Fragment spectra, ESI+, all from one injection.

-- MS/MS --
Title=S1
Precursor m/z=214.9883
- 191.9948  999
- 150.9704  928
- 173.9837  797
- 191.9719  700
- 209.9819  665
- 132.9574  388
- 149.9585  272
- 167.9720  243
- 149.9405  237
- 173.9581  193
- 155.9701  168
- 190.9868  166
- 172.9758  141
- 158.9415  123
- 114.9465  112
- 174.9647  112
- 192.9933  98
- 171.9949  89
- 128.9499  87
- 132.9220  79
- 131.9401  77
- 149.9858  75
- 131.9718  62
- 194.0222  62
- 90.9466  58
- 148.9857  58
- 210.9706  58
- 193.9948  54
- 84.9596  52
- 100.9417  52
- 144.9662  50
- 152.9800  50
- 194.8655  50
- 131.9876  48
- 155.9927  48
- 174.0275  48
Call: Likely inorganic or metal-containing ion. Estimated probability 0.80. tR 14.9 min.

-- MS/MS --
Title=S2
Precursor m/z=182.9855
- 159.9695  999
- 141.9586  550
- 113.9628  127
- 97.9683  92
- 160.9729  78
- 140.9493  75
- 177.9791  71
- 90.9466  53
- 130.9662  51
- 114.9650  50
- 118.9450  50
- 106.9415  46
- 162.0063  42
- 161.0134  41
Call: Likely inorganic or metal-containing ion. Estimated probability 0.80. tR 14.9 min.

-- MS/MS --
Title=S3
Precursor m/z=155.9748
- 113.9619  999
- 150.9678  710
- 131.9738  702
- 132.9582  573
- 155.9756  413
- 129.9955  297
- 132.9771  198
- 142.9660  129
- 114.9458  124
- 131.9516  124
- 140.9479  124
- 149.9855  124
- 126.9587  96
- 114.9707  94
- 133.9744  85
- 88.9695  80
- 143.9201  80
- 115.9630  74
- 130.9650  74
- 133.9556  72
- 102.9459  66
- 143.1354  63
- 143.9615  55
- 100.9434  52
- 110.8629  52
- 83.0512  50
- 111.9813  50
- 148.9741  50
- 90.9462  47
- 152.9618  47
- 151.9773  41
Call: Reads as iron adduct ion (FeC4H6NO2+). Estimated probability 0.97. tR 14.9 min.

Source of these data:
Source: Citrus medica
Instrument: maXis 4G
Material: leaf
Extract: ethanol
Strain: Citron
Title: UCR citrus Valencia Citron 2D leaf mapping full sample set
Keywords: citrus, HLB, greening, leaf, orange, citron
